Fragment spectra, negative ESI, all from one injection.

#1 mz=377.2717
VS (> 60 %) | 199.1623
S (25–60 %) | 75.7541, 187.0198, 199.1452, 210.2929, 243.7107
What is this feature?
Best ion formula, uncertain: C23H37O4-. Much of the strong signal is not assigned to this ion. tR 12.3 min. CE 30.

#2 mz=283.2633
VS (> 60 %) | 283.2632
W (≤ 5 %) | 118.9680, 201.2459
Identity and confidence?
Ion formula C18H35O2-; adduct and structure open. This scan alone may not settle the call. tR 12.3 min. CE 30.

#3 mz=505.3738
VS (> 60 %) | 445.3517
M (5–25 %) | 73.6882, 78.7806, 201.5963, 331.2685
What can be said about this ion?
Best ion formula, uncertain: C27H53O8-. This scan alone may not settle the call. tR 12.3 min. CE 30.
Fragment ions: 445.3517 C25H49O6- loss of C2H4O2

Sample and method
Species: Homo sapiens
Instrument: Thermo Q Exactive Plus Orbitrap
Material: jejunum lumen supernatant
Method: CSH, negative mode
Time: time point 2
Sample metadata: factor: Time point 2
Study: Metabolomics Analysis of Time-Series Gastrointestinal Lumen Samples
